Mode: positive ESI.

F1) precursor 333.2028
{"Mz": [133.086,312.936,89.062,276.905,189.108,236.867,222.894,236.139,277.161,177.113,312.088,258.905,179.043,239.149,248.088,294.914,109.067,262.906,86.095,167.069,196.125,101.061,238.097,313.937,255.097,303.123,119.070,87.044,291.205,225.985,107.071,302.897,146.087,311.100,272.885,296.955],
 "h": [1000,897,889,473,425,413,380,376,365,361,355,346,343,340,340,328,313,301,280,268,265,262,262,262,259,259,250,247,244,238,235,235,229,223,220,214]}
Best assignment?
Small ions: 119.070 C5H11O3+, 87.044 C4H7O2+, 86.095 C5H12N+. It comes off at 2.9 min.

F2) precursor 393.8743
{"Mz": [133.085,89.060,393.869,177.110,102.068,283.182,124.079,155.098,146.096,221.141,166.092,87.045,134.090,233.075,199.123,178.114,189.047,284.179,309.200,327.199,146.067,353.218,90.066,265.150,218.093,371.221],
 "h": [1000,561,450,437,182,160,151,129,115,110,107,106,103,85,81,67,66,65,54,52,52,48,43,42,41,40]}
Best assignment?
Small ions: 89.060 C4H9O2+, 87.045 C4H7O2+. It comes off at 3.6 min.

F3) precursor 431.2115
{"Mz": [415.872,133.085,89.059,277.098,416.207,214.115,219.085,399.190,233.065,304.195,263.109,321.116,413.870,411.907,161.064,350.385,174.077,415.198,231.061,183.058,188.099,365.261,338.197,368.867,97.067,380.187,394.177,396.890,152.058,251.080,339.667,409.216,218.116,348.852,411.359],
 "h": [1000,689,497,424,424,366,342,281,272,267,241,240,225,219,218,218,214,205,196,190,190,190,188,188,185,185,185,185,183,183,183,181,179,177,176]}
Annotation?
Small ions: 97.067 C6H9O+, 89.059 C4H9O2+. It comes off at 3.6 min.

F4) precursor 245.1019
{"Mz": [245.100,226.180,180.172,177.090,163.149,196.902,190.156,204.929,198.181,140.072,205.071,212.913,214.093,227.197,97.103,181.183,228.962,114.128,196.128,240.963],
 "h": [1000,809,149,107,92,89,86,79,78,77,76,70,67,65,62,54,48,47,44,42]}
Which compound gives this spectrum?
Small ions: 97.103 C7H13+. It comes off at 4.1 min.

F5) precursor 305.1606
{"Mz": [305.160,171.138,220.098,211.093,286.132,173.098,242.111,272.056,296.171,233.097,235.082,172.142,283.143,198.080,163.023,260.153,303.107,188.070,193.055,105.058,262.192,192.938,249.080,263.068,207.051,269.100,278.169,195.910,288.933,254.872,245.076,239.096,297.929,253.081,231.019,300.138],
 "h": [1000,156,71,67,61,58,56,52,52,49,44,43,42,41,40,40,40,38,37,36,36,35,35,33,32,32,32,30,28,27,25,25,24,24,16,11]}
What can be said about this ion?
Formula candidates: C15H21N4O3+, score 0.16. It comes off at 4.7 min.

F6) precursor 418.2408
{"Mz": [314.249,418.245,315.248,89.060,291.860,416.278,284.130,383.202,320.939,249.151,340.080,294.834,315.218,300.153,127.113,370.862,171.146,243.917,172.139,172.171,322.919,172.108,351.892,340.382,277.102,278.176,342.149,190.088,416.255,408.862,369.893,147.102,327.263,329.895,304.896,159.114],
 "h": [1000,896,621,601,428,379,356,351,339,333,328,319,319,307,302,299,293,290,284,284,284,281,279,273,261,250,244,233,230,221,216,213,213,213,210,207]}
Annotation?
Losses from the precursor: H2O + NH3 to 383.202. Small ions: 89.060 C4H9O2+. It comes off at 4.9 min.

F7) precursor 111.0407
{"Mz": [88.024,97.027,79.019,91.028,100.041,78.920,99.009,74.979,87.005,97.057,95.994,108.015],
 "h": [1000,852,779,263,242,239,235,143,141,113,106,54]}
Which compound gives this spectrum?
Unassigned. It comes off at 4.9 min.

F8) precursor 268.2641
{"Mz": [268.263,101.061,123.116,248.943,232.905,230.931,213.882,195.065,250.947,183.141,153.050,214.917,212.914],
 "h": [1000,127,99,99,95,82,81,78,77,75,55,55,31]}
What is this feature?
Best ion formula, uncertain: C17H34NO+. This ion alone may not settle the call. It comes off at 5.2 min.

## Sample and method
Organism or sample type: Homo sapiens
Instrument: maXis
Study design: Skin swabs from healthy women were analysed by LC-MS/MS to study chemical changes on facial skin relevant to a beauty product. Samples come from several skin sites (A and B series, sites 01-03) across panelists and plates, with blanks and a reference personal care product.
Method: C18 reverse phase, ESI positive, maXis
Extract: ethanol-water 1:1
Material: facial skin swab
Clinical group: healthy
Project: Shiseido skin samples
Tags: skin, beauty products
